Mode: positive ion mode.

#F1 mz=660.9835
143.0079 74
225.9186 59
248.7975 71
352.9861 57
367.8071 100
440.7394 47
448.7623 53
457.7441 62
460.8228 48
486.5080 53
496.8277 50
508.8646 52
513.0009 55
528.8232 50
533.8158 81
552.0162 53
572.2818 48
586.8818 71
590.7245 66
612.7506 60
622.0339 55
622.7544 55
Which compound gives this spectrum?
Reads as inorganic or metal-containing ion. RT 1.3 min.

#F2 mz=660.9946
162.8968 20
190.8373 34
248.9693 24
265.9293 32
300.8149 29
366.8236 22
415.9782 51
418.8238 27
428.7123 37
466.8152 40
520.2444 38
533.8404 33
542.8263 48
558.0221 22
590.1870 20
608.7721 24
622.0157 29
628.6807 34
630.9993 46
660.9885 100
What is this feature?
Reads as inorganic or metal-containing ion. RT 1.4 min.

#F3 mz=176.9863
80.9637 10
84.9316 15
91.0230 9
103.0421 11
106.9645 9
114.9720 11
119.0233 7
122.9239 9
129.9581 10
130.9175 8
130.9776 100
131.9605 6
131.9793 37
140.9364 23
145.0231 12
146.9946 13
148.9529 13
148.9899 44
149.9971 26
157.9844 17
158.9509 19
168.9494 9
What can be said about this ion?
Reads as inorganic or metal-containing ion. RT 1.4 min.

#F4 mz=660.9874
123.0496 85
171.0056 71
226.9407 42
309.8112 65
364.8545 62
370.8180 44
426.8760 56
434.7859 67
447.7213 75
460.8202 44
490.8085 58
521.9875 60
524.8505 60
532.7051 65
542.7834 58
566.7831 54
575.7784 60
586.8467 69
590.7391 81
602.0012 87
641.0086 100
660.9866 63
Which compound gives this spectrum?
Reads as inorganic or metal-containing ion. RT 1.4 min.

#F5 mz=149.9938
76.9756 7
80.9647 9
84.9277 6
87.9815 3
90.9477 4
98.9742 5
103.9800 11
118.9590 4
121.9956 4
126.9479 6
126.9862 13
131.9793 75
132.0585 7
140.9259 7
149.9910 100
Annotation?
Reads as inorganic or metal-containing ion. RT 1.5 min.

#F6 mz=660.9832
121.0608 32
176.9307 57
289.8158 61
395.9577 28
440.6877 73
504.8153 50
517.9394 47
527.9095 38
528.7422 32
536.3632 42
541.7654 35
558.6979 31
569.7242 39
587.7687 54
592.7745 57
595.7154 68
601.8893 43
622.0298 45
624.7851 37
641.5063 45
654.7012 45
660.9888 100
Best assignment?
Reads as inorganic or metal-containing ion. RT 1.5 min.

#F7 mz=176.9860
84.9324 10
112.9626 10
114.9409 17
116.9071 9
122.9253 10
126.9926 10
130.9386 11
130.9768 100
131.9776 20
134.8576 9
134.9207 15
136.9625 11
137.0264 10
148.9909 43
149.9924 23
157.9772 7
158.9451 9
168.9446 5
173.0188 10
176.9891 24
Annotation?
Reads as inorganic or metal-containing ion. RT 1.7 min.

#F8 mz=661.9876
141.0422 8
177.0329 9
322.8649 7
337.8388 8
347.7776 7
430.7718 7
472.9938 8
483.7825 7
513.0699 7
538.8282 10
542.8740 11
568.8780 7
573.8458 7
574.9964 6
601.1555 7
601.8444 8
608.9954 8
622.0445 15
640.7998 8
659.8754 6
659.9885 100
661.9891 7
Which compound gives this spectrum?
Reads as inorganic or metal-containing ion. RT 2.1 min.

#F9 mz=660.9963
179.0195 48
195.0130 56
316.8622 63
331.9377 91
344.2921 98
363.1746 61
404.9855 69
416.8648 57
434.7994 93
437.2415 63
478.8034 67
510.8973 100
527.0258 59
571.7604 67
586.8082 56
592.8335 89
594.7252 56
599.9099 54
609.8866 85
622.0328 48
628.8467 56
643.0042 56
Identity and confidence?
Reads as inorganic or metal-containing ion. RT 2.5 min.

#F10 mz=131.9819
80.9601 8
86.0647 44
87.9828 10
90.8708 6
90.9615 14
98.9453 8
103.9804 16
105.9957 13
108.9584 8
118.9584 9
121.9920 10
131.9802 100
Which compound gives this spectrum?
Reads as inorganic or metal-containing ion. RT 3.5 min.

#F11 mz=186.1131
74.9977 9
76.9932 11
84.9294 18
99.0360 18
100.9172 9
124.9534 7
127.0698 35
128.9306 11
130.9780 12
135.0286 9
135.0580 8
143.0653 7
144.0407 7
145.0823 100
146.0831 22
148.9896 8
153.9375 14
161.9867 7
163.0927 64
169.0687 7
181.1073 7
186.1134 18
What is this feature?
Tentative composition C9H16NO3+. Some main peaks are unassigned, so the spectrum may be mixed. RT 3.6 min.

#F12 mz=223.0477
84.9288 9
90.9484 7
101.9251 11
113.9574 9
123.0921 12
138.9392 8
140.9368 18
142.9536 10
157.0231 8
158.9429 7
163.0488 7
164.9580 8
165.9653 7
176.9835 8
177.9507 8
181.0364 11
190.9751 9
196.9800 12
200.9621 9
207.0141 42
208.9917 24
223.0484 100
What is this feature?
Reads as inorganic or metal-containing ion. RT 4.2 min.

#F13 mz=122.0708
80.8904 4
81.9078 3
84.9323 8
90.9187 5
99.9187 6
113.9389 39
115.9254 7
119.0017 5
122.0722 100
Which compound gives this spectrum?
Reads as inorganic or metal-containing ion. A better scan would help confirm this. RT 4.3 min.

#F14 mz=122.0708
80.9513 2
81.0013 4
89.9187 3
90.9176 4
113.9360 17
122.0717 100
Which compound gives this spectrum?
Reads as inorganic or metal-containing ion. A better scan would help confirm this. RT 4.8 min.

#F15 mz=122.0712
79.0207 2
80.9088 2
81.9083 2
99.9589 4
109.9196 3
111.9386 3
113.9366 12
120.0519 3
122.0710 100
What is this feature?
Reads as inorganic or metal-containing ion. A better scan would help confirm this. RT 5.1 min.

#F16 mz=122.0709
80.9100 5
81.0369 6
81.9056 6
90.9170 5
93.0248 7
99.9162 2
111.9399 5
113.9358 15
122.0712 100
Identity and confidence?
Reads as inorganic or metal-containing ion. A better scan would help confirm this. RT 5.2 min.

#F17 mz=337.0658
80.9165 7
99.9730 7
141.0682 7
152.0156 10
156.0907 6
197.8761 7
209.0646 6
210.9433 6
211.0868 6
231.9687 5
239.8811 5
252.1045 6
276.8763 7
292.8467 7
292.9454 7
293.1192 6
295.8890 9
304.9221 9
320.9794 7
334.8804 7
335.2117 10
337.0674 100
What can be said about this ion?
Reads as inorganic or metal-containing ion. RT 5.3 min.

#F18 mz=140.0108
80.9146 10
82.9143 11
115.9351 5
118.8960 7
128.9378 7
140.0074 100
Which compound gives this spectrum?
Reads as inorganic or metal-containing ion. RT 7.3 min.

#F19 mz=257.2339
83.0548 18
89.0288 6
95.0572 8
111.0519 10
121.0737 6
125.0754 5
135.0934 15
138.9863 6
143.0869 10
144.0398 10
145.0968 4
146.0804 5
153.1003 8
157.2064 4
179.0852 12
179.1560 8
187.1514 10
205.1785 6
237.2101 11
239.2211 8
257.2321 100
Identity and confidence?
Precursor loses H2O to 239.2211. RT 7.4 min.

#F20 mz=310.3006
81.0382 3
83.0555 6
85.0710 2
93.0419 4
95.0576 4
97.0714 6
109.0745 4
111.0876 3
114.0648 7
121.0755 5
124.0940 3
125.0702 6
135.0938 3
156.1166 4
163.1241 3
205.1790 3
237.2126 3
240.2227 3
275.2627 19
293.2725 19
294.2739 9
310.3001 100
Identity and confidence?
Precursor loses NH3 to 293.2725, H2O + NH3 to 275.2627. RT 7.7 min.

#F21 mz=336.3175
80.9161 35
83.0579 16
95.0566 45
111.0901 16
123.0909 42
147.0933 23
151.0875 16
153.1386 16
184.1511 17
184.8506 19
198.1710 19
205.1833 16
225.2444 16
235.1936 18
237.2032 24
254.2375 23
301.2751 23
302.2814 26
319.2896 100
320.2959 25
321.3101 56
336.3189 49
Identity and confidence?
Precursor loses NH3 to 319.2896. RT 7.8 min.

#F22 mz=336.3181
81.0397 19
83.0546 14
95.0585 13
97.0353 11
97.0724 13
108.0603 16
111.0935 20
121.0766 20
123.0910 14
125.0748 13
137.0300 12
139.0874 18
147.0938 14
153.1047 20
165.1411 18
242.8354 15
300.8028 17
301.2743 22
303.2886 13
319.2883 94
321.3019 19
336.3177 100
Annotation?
No confident match or formula. RT 7.8 min.

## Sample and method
Instrument: maXis
Run type: blank
Study: 20200205 FecalKit LCMS Evaluation
Repository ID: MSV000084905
